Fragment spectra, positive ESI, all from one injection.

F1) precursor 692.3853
67.055 / 41 <C5H7+> | 79.055 / 45 <C6H7+> | 81.034 / 100 <C5H5O+> | 81.070 / 53 <C6H9+> | 83.050 / 30 <C5H7O+> | 85.029 / 42 <C4H5O2+> | 91.055 / 49 <C7H7+> | 93.070 / 32 <C7H9+> | 95.049 / 38 <C6H7O+> | 105.070 / 39 <C8H9+> | 119.086 / 31 <C9H11+> | 193.122 / 55 <C12H17O2+> | 211.133 / 58 <C12H19O3+> | 267.159 / 31 <C15H23O4+> | 285.169 / 63 | 459.273 / 36 | 477.284 / 42 | 495.294 / 74
Call: Tentatively the lipid MGDG 24:4;O4 (C33H54O14, [M+NH4]+). Estimated probability 0.56. CE 27.5.

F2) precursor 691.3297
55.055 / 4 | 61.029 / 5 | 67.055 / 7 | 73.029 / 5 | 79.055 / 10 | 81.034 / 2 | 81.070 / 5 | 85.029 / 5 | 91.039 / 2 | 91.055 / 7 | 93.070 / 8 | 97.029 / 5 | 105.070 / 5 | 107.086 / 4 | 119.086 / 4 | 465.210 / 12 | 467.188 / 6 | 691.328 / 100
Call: Ranked ion formulas (unconfirmed): C40H51O8S+ 0.41; C34H52NaO13+ 0.18. Small ions: 119.086 C9H11+, 107.086 C8H11+, 105.070 C8H9+, 93.070 C7H9+, 91.055 C7H7+, 91.039 C3H7O3+, 85.029 C4H5O2+, 81.070 C6H9+, 81.034 C5H5O+, 79.055 C6H7+, 67.055 C5H7+. CE 27.5.

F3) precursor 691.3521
67.055 / 27 <C5H7+> | 69.071 / 24 <C5H9+> | 79.055 / 23 <C6H7+> | 81.034 / 16 <C5H5O+> | 81.070 / 44 <C6H9+> | 91.055 / 30 <C7H7+> | 93.070 / 25 <C7H9+> | 95.086 / 22 <C7H11+> | 97.065 / 16 <C6H9O+> | 105.070 / 43 <C8H9+> | 107.049 / 16 <C7H7O+> | 107.086 / 15 <C8H11+> | 119.086 / 22 <C9H11+> | 131.086 / 13 <C10H11+> | 133.101 / 21 <C10H13+> | 145.101 / 14 <C11H13+> | 275.200 / 25 | 349.237 / 100 <C21H33O4+>
Call: Ion C33H55O15+, likely [M+H]+ of C33H54O15; structure open. Estimated probability 0.84. CE 27.5.

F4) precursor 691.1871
197.060 / 51 <C13H9O2+> | 305.081 / 6 <C19H13O4+> | 317.080 / 5 <C20H13O4+> | 333.075 / 21 <C20H13O5+> | 334.083 / 9 | 345.076 / 9 <C21H13O5+> | 347.091 / 6 <C21H15O5+> | 361.070 / 38 <C21H13O6+> | 363.086 / 28 <C21H15O6+> | 373.069 / 7 | 379.078 / 4 | 387.085 / 7 | 391.080 / 28 | 401.101 / 5 <C24H17O6+> | 415.080 / 6 | 475.103 / 9 | 493.113 / 15 <C26H21O10+> | 511.123 / 100 <C26H23O11+>
Call: Ion C32H35O17+, likely [M+H]+ of C32H34O17; structure open. Estimated probability 0.74. CE 27.5.

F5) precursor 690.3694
67.055 / 31 <C5H7+> | 79.055 / 41 <C6H7+> | 81.034 / 48 <C5H5O+> | 81.070 / 34 <C6H9+> | 91.055 / 35 <C7H7+> | 93.070 / 54 <C7H9+> | 95.049 / 28 <C6H7O+> | 95.086 / 39 <C7H11+> | 107.086 / 34 <C8H11+> | 119.086 / 30 <C9H11+> | 135.117 / 53 <C10H15+> | 145.101 / 28 <C11H13+> | 163.111 / 56 <C11H15O+> | 227.127 / 48 <C12H19O4+> | 283.153 / 44 <C15H23O5+> | 285.169 / 42 <C15H25O5+> | 475.268 / 29 | 493.279 / 100 <C27H41O8+>
Call: Tentatively the lipid MGDG 24:5;O4 (C33H52O14, [M+NH4]+). Estimated probability 0.52. CE 27.5.

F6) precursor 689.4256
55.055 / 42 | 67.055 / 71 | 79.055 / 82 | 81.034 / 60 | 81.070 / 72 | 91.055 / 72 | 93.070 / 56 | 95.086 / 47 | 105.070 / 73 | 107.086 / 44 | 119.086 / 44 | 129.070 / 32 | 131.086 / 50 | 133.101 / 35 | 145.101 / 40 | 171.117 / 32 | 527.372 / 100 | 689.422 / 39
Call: Ranked ion formulas (unconfirmed): C39H61O10+ 0.64. The first would be C39H60O10 as [M+H]+. If C39H61O10+: peaks explained: 527.372 C33H51O5+, 171.117 C13H15+, 145.101 C11H13+, 133.101 C10H13+, 131.086 C10H11+, 129.070 C10H9+, 119.086 C9H11+, 107.086 C8H11+, 105.070 C8H9+, 95.086 C7H11+, 93.070 C7H9+, 91.055 C7H7+, 81.070 C6H9+, 81.034 C5H5O+, 79.055 C6H7+, 67.055 C5H7+, 55.055 C4H7+. Losses from the precursor: C6H10O5 to 527.372. CE 27.5.

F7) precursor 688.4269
55.055 / 17 <C4H7+> | 57.034 / 17 <C3H5O+> | 67.055 / 57 <C5H7+> | 69.071 / 32 <C5H9+> | 71.050 / 19 <C4H7O+> | 79.055 / 100 <C6H7+> | 81.034 / 16 <C5H5O+> | 81.070 / 55 <C6H9+> | 83.050 / 18 <C5H7O+> | 93.070 / 34 <C7H9+> | 95.050 / 28 <C6H7O+> | 95.086 / 32 <C7H11+> | 97.065 / 48 <C6H9O+> | 105.070 / 19 <C8H9+> | 107.049 / 18 <C7H7O+> | 125.060 / 27 <C7H9O2+> | 335.257 / 72 <C21H35O3+> | 433.294 / 25 <C26H41O5+>
Call: Ion formula probably C35H62NO12+. Estimated probability 0.87. CE 27.5.

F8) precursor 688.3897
67.055 / 59 <C5H7+> | 79.055 / 86 <C6H7+> | 81.034 / 78 <C5H5O+> | 81.070 / 58 <C6H9+> | 85.029 / 31 <C4H5O2+> | 91.055 / 88 <C7H7+> | 93.070 / 77 <C7H9+> | 95.049 / 44 <C6H7O+> | 95.086 / 36 <C7H11+> | 105.070 / 63 <C8H9+> | 119.086 / 47 <C9H11+> | 129.070 / 33 <C10H9+> | 147.117 / 49 <C11H15+> | 193.122 / 39 <C12H17O2+> | 281.174 / 46 <C16H25O4+> | 285.169 / 31 | 473.289 / 100 | 491.299 / 81 <C28H43O7+>
Call: Ion C34H58NO13+, likely [M+NH4]+ of C34H54O13; structure open. Estimated probability 0.88. CE 27.5.

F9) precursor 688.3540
55.055 / 44 <C4H7+> | 67.055 / 73 <C5H7+> | 79.055 / 85 <C6H7+> | 81.034 / 100 <C5H5O+> | 81.070 / 78 <C6H9+> | 91.055 / 98 <C7H7+> | 93.070 / 72 <C7H9+> | 95.049 / 52 <C6H7O+> | 105.070 / 80 <C8H9+> | 119.086 / 51 <C9H11+> | 133.101 / 58 <C10H13+> | 147.117 / 36 <C11H15+> | 193.122 / 35 <C12H17O2+> | 267.159 / 49 <C15H23O4+> | 281.173 / 46 | 473.292 / 45 <C31H39NO3+•> | 491.264 / 55 <C27H39O8+> | 509.274 / 39 <C27H41O9+>
Call: Ion formula probably C33H54NO14+. Estimated probability 0.63. CE 27.5.

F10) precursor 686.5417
55.055 / 7 <C4H7+> | 57.071 / 41 <C4H9+> | 69.070 / 7 <C5H9+> | 71.086 / 33 <C5H11+> | 73.065 / 4 <C4H9O+> | 81.070 / 4 <C6H9+> | 85.102 / 19 <C6H13+> | 87.044 / 4 <C4H7O2+> | 89.060 / 100 <C4H9O2+> | 93.070 / 4 | 97.102 / 5 <C7H13+> | 133.086 / 28 <C6H13O3+> | 177.112 / 15 <C8H17O4+> | 236.148 / 12 <C10H22NO5+> | 299.295 / 4 | 571.483 / 4 | 645.239 / 4 | 669.509 / 7
Call: [M+NH4]+ of C35H72O11; a weak lead is CCCCCCCCCCCCCCCOCCOCCOCCOCCOCCOCCOCCOCCOCCOCCO or something close to it. Estimated probability 0.52. CE 27.5.
Candidates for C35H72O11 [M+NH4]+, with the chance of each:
CCCCCCCCCCCCCCCOCCOCCOCCOCCOCCOCCOCCOCCOCCOCCO: 0.40
none of these: 0.60

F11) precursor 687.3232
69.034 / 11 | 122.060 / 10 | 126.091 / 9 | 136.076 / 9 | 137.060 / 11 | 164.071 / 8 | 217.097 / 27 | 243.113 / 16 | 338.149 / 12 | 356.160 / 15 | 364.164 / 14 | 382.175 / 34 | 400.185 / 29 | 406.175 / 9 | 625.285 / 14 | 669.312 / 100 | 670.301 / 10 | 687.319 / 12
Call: Losses from the precursor: H2O to 669.312. Small ions: 137.060 C8H9O2+, 136.076 C8H10NO+, 126.091 C7H12NO+, 122.060 C7H8NO+. CE 27.5.

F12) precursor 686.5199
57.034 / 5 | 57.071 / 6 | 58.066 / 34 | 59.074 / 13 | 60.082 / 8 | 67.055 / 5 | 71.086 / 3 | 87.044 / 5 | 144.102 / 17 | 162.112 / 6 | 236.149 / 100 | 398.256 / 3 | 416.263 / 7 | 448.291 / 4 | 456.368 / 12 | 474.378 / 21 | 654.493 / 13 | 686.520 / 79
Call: Losses from the precursor: CH4O to 654.493. Small ions: 162.112 C7H16NO3+, 144.102 C7H14NO2+, 87.044 C4H7O2+. CE 27.5.

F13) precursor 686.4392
58.066 / 2 | 60.082 / 8 <C3H10N+> | 67.055 / 4 <C5H7+> | 71.073 / 4 | 81.070 / 2 | 86.097 / 50 <C5H12N+> | 104.107 / 5 <C5H14NO+> | 125.000 / 33 <C2H6O4P+> | 184.073 / 100 <C5H15NO4P+> | 236.149 / 7 <C10H22NO5+>
Call: Ion formula probably C36H65NO9P+. Likely class: Glycerophospholipids. Estimated probability 0.63. CE 27.5.

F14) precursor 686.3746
57.034 / 56 <C3H5O+> | 67.055 / 90 <C5H7+> | 79.055 / 100 <C6H7+> | 81.034 / 51 <C5H5O+> | 81.070 / 51 <C6H9+> | 85.029 / 83 <C4H5O2+> | 91.055 / 79 <C7H7+> | 93.070 / 95 <C7H9+> | 105.070 / 86 <C8H9+> | 107.049 / 38 <C7H7O+> | 107.086 / 54 <C8H11+> | 129.070 / 42 <C10H9+> | 133.065 / 61 <C9H9O+> | 135.117 / 66 <C10H15+> | 217.123 / 43 <C14H17O2+> | 255.159 / 99 <C14H23O4+> | 471.274 / 51 | 489.284 / 89 <C28H41O7+>
Call: Ion formula probably C34H56NO13+. Estimated probability 0.83. CE 27.5.

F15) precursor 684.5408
57.034 / 21 <C3H5O+> | 57.071 / 92 <C4H9+> | 67.055 / 42 <C5H7+> | 69.071 / 27 <C5H9+> | 71.086 / 62 <C5H11+> | 79.055 / 53 <C6H7+> | 81.070 / 42 <C6H9+> | 85.102 / 24 <C6H13+> | 91.055 / 52 <C7H7+> | 93.070 / 33 <C7H9+> | 95.086 / 41 <C7H11+> | 105.070 / 34 <C8H9+> | 117.070 / 58 <C9H9+> | 129.070 / 23 <C10H9+> | 131.085 / 38 <C10H11+> | 293.175 / 24 <C17H25O4+> | 313.273 / 100 <C19H37O3+> | 531.401 / 39
Call: [M+NH4]+ of C39H70O8; a weak lead is CCCCCCCCCCCCCCCCCC(=O)OC(CO)COC(=O)CC=CCC1C(O)CC(O)C1C=CC(O)CCCCC or something close to it. Likely class: Fatty Acyls. Estimated probability 0.50. CE 27.5.

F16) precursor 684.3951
55.055 / 15 <C4H7+> | 67.055 / 37 <C5H7+> | 79.055 / 59 <C6H7+> | 81.070 / 35 <C6H9+> | 83.050 / 12 <C5H7O+> | 91.055 / 51 <C7H7+> | 93.070 / 59 <C7H9+> | 95.050 / 17 <C6H7O+> | 95.086 / 18 <C7H11+> | 105.070 / 34 <C8H9+> | 107.086 / 13 <C8H11+> | 119.086 / 21 <C9H11+> | 129.070 / 16 <C10H9+> | 147.117 / 33 <C11H15+> | 171.116 / 19 <C13H15+> | 207.138 / 12 <C13H19O2+> | 281.174 / 40 <C16H25O4+> | 487.305 / 100 <C29H43O6+>
Call: Ion C35H58NO12+, likely [M+NH4]+ of C35H54O12; structure open. Estimated probability 0.76. CE 27.5.

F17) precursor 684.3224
67.055 / 35 <C5H7+> | 79.055 / 51 <C6H7+> | 81.070 / 100 <C6H9+> | 91.054 / 34 <C7H7+> | 93.070 / 37 <C7H9+> | 105.070 / 38 <C8H9+> | 107.086 / 29 <C8H11+> | 109.065 / 29 <C7H9O+> | 119.085 / 37 <C9H11+> | 123.081 / 27 <C8H11O+> | 163.039 / 55 <C9H7O3+> | 173.023 / 27 | 187.039 / 26 <C11H7O3+> | 199.038 / 26 <C12H7O3+> | 213.055 / 30 <C13H9O3+> | 291.195 / 57 <C18H27O3+> | 435.216 / 54 | 453.227 / 67
Call: Ion formula probably C33H50NO14+. Estimated probability 0.59. CE 27.5.

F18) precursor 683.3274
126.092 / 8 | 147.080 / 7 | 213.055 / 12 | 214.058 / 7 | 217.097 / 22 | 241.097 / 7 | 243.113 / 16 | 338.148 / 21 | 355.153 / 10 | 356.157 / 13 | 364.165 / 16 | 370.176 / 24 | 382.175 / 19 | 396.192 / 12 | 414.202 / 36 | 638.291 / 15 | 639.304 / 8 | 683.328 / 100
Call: Small ions: 126.092 C7H12NO+. CE 27.5.

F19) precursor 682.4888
57.034 / 5 <C3H5O+> | 57.071 / 5 <C4H9+> | 58.066 / 37 <C3H8N+> | 59.074 / 10 | 60.081 / 9 <C3H10N+> | 71.086 / 5 <C5H11+> | 81.071 / 4 <C6H9+> | 87.045 / 4 <C4H7O2+> | 95.086 / 5 <C7H11+> | 107.086 / 4 <C8H11+> | 144.102 / 15 <C7H14NO2+> | 162.113 / 5 <C7H16NO3+> | 236.149 / 94 <C10H22NO5+> | 426.249 / 5 <C22H36NO7+> | 444.260 / 10 <C22H38NO8+> | 456.369 / 7 <C26H50NO5+> | 474.378 / 15 <C26H52NO6+> | 682.488 / 100 <precursor>
Call: Ion formula probably C38H68NO9+. CE 27.5.

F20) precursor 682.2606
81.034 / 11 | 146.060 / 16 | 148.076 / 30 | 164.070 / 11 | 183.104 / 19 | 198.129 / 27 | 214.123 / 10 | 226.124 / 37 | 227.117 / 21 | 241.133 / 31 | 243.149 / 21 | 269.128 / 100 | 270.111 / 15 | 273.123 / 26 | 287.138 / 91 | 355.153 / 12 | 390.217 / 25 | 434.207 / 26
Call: Small ions: 146.060 C9H8NO+, 81.034 C5H5O+. CE 27.5.

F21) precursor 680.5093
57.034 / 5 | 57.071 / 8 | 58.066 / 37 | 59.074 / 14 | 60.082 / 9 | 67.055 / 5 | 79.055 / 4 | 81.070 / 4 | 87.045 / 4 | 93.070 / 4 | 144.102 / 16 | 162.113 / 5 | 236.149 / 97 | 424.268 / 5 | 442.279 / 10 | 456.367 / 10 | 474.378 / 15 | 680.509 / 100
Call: Small ions: 162.113 C7H16NO3+, 144.102 C7H14NO2+. CE 27.5.

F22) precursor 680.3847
67.055 / 53 <C5H7+> | 79.055 / 59 <C6H7+> | 81.070 / 46 <C6H9+> | 83.050 / 21 <C5H7O+> | 91.055 / 53 <C7H7+> | 93.070 / 58 <C7H9+> | 95.049 / 29 <C6H7O+> | 95.086 / 22 <C7H11+> | 97.065 / 20 <C6H9O+> | 105.070 / 31 <C8H9+> | 107.086 / 38 <C8H11+> | 119.086 / 30 <C9H11+> | 133.101 / 25 <C10H13+> | 135.117 / 38 <C10H15+> | 255.159 / 35 <C14H23O4+> | 267.159 / 40 <C15H23O4+> | 447.274 / 30 | 465.284 / 100
Call: Ion C32H58NO14+, likely [M+NH4]+ of C32H54O14; structure open. Estimated probability 0.97. CE 27.5.

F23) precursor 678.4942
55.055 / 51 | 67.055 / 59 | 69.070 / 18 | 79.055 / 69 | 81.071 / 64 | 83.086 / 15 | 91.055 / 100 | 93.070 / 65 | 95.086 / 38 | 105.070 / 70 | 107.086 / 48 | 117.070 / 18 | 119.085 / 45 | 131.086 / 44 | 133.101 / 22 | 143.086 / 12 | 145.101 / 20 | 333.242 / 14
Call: Ranked ion formulas (unconfirmed): C39H68NO8+ 0.77. The first would be C39H67NO8 as [M+H]+. If C39H68NO8+: assigned ions: 333.242 C21H33O3+, 145.101 C11H13+, 143.086 C11H11+, 133.101 C10H13+, 131.086 C10H11+, 119.085 C9H11+, 117.070 C9H9+, 107.086 C8H11+, 105.070 C8H9+, 95.086 C7H11+, 93.070 C7H9+, 91.055 C7H7+, 83.086 C6H11+, 81.071 C6H9+, 79.055 C6H7+, 69.070 C5H9+, 67.055 C5H7+, 55.055 C4H7+. CE 27.5.

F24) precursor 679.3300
61.029 / 5 <C2H5O2+> | 67.055 / 16 <C5H7+> | 73.029 / 5 <C3H5O2+> | 79.055 / 12 <C6H7+> | 81.034 / 5 <C5H5O+> | 81.070 / 11 <C6H9+> | 85.029 / 11 <C4H5O2+> | 91.055 / 5 <C7H7+> | 93.070 / 12 <C7H9+> | 97.029 / 9 <C5H5O2+> | 105.070 / 5 <C8H9+> | 107.086 / 10 <C8H11+> | 109.102 / 5 <C8H13+> | 135.117 / 9 <C10H15+> | 145.102 / 5 <C11H13+> | 453.208 / 14 | 467.189 / 5 <C21H32NaO10+> | 679.329 / 100 <precursor>
Call: Ion formula probably C33H52NaO13+. Estimated probability 0.56. CE 27.5.

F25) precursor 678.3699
55.055 / 33 <C4H7+> | 57.034 / 33 <C3H5O+> | 67.055 / 59 <C5H7+> | 69.071 / 19 <C5H9+> | 79.055 / 67 <C6H7+> | 81.034 / 27 <C5H5O+> | 81.071 / 44 <C6H9+> | 91.055 / 36 <C7H7+> | 93.070 / 58 <C7H9+> | 95.049 / 22 <C6H7O+> | 107.086 / 38 <C8H11+> | 119.086 / 20 <C9H11+> | 129.055 / 35 <C6H9O3+> | 135.117 / 55 <C10H15+> | 255.159 / 55 <C14H23O4+> | 271.023 / 20 | 301.165 / 30 <C15H25O6+> | 481.279 / 100 <C26H41O8+>
Call: Tentatively the lipid MGDG 23:4;O4 (C32H52O14, [M+NH4]+). Estimated probability 0.53. CE 27.5.

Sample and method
Organism listed for the study: Alsophila spinulosa
Acquired on: Q Exactive
Title: Reference metabolome of Alsophila spinulosa, several tissues, redundant spectra removed
